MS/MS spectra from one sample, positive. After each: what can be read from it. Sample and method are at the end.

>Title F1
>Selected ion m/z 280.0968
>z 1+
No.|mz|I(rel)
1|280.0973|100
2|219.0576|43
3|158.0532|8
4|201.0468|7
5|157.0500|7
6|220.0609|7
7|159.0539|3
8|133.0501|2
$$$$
Best ion formula, uncertain: C18H16OP+. The selected precursor is its M+1 isotope peak. Retention 9.7 min.

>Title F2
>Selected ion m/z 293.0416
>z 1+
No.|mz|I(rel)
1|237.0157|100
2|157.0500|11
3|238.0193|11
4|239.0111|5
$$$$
Formula candidates: C12H9N2O7+ (score 0.34, explains 51%). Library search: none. Retention 9.7 min.

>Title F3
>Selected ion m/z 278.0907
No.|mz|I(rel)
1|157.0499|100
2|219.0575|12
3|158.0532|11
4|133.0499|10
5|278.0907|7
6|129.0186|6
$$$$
No formula scored well. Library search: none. Retention 9.5 min.

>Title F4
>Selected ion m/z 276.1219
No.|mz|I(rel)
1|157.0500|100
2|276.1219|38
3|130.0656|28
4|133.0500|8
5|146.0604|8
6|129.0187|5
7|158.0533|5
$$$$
Best ion formula, uncertain: C13H19NNaO4+. Confidence 0.63. Retention 8.8 min.
Peaks: m/z 130.0656 C9H8N+; m/z 146.0604 C9H8NO+; m/z 276.1219 precursor

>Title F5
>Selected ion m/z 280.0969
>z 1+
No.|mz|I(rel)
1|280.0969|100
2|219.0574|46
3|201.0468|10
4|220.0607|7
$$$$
Best ion formula, uncertain: C18H16OP+. The selected precursor is its M+1 isotope peak. Retention 8.9 min.

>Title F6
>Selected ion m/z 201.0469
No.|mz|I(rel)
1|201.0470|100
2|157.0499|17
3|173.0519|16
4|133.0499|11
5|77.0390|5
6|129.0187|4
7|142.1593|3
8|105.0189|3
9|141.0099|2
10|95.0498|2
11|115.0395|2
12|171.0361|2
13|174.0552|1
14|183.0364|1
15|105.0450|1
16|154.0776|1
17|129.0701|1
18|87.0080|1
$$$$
Best ion formula, uncertain: C12H10OP+. A better scan would help confirm this. Retention 9.0 min.

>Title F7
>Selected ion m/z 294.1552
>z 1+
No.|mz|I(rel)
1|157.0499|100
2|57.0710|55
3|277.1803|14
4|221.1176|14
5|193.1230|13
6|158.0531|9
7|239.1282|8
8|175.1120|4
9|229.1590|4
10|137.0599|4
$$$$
Tentatively Triethyl citrate, CCOC(=O)CC(O)(CC(=O)OCC)C(=O)OCC (C12H20O7, [M+NH4]+). Confidence 0.64. Retention 9.3 min.
Peaks: m/z 57.0710 C4H9+; m/z 137.0599 C8H9O2+
Candidates for C12H20O7 [M+NH4]+, with the chance of each: 64% Triethyl citrate, CCOC(=O)CC(O)(CC(=O)OCC)C(=O)OCC; 36% none of these

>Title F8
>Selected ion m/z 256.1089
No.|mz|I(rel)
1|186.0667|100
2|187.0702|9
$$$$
Best ion formula, uncertain: C14H14N3O2+. Confidence 0.70. Retention 9.4 min.
Peaks: m/z 186.0667 C10H8N3O+ (loss of C4H6O)

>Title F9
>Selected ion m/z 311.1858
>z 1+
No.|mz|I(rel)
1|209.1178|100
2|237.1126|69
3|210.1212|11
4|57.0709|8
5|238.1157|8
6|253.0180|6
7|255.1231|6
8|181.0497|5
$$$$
Likely formula C17H26O5 ([M+H]+, ion C17H27O5+). Confidence 0.82. Retention 9.4 min.
Peaks: m/z 57.0709 C4H9+; m/z 181.0497 C9H9O4+; m/z 209.1178 C12H17O3+; m/z 237.1126 C13H17O4+ (loss of C4H10O); m/z 255.1231 C13H19O5+ (loss of C4H8)

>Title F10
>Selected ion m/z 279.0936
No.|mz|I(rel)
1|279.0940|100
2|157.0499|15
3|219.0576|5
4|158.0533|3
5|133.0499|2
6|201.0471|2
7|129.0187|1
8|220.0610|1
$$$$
Best ion formula, uncertain: C18H16OP+. Retention 9.5 min.

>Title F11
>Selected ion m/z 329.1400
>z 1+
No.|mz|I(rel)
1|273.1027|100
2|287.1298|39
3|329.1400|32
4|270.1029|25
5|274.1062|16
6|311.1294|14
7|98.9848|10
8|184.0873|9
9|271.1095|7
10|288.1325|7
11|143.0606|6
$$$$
Losses from the precursor: H2O to 311.1294, C2H2O to 287.1298. Low-mass fragments fit 143.0606 C9H7N2+. Formula candidates: C17H23ClN2NaO+ (score 0.14, explains 64%); C12H21N6O3S+ (score 0.13, explains 60%). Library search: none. Retention 9.2 min.

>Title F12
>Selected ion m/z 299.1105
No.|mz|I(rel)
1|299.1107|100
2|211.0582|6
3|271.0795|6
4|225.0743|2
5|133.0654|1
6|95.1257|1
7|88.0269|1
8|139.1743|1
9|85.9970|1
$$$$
[M+Na]+ of C12H20O7, probably Triethyl citrate, CCOC(=O)CC(O)(CC(=O)OCC)C(=O)OCC. Confidence 0.89. Retention 9.2 min.
Peaks: m/z 133.0654 C9H9O+; m/z 211.0582 C8H12NaO5+ (loss of C4H8O2); m/z 225.0743 C9H14NaO5+ (loss of C3H6O2); m/z 271.0795 C10H16NaO7+ (loss of C2H4); m/z 299.1107 precursor
Candidates for C12H20O7 [M+Na]+, with the chance of each: 89% Triethyl citrate, CCOC(=O)CC(O)(CC(=O)OCC)C(=O)OCC; 11% none of these

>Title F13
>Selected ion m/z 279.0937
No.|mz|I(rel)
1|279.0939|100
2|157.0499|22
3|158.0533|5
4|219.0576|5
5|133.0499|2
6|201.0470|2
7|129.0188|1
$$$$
Best ion formula, uncertain: C18H16OP+. Retention 10.1 min.

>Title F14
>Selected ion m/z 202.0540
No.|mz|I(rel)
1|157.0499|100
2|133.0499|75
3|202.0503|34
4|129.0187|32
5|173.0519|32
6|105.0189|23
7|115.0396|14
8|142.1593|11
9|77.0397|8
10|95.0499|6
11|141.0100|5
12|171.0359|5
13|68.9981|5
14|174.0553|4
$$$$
Low-mass fragments fit 115.0396 C5H7O3+, 95.0499 C6H7O+. No formula scored well. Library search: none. Retention 9.0 min.

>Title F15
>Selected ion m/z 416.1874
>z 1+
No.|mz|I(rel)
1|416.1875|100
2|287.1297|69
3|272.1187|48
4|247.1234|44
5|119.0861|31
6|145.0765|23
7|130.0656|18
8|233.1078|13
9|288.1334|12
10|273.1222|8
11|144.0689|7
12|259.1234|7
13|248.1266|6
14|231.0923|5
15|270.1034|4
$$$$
Low-mass fragments fit 145.0765 C9H9N2+, 130.0656 C9H8N+, 119.0861 C9H11+. Often a marker: 130.0656 (indole methylene); isomers are possible. No formula scored well. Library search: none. Retention 9.7 min.

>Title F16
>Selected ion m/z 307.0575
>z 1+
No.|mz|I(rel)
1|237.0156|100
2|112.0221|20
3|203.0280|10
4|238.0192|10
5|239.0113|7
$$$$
Formula candidates: C14H15N2O2S2+ (score 0.29, explains 73%). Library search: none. Retention 10.0 min.

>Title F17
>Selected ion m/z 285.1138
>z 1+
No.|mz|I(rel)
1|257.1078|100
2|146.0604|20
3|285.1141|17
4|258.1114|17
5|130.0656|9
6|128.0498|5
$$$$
Best ion formula, uncertain: C18H13N4+. Retention 9.7 min.

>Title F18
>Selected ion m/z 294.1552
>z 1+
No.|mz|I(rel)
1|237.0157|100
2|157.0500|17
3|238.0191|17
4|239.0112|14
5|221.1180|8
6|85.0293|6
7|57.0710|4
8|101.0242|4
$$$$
Ion formula C12H24NO7+; adduct and structure open. A better scan would help confirm this. Some main peaks are unassigned, so the spectrum may be mixed. Retention 9.7 min.

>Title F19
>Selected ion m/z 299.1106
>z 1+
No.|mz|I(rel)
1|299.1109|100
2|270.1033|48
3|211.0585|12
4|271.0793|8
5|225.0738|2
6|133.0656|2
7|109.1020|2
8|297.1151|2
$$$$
Ion formula C12H20NaO7+; adduct and structure open. Retention 9.5 min.

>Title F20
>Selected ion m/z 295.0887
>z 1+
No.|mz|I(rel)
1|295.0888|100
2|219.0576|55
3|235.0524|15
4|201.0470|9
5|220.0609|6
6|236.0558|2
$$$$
[M+H]+ of C18H15O2P, probably O=P(Oc1ccccc1)(c1ccccc1)c1ccccc1. Confidence 0.74. Retention 9.6 min.
Peaks: m/z 219.0576 C12H12O2P+ (loss of C6H4); m/z 295.0888 precursor
Candidates for C18H15O2P [M+H]+, with the chance of each: 74% O=P(Oc1ccccc1)(c1ccccc1)c1ccccc1; 26% none of these

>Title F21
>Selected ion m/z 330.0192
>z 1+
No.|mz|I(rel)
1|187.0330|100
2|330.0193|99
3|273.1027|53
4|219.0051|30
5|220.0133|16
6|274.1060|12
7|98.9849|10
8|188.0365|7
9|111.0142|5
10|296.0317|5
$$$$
Best ion formula, uncertain: C15H12N3S3+. Confidence 0.66. Retention 10.0 min.
Peaks: m/z 187.0330 C10H7N2S+; m/z 219.0051 C10H7N2S2+; m/z 220.0133 C10H8N2S2+•; m/z 296.0317 C15H10N3S2+ (loss of H2S); m/z 330.0193 precursor

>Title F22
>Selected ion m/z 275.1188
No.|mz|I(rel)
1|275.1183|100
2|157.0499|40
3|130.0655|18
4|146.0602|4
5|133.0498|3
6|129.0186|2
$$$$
Low-mass fragments fit 130.0655 C9H8N+. Often a marker: 130.0655 (indole methylene); isomers are possible. No formula scored well. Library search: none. Retention 8.8 min.

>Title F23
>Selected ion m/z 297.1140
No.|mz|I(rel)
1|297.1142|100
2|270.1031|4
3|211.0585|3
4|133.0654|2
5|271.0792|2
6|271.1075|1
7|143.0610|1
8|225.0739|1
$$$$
Losses from the precursor: HCN to 270.1031. Low-mass fragments fit 143.0610 C9H7N2+. No formula scored well. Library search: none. Retention 8.9 min.

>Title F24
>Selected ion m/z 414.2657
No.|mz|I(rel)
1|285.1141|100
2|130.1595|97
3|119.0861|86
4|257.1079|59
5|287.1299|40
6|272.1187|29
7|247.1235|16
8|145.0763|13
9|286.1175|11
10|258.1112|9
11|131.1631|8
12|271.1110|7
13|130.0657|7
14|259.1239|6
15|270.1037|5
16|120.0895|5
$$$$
Low-mass fragments fit 145.0763 C9H9N2+, 130.1595 C8H20N+, 130.0657 C9H8N+, 119.0861 C9H11+. No formula scored well. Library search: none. Retention 9.7 min.

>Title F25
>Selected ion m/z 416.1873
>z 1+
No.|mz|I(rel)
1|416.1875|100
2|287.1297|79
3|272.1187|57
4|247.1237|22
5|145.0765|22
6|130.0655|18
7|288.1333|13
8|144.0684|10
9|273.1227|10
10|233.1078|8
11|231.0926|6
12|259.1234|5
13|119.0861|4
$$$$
Low-mass fragments fit 145.0765 C9H9N2+, 130.0655 C9H8N+, 119.0861 C9H11+. Often a marker: 130.0655 (indole methylene); isomers are possible. No formula scored well. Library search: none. Retention 9.3 min.

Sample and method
Sample origin: Homo sapiens
Mass spectrometer: Q Exactive
Sample: material: cultured cells
Dataset: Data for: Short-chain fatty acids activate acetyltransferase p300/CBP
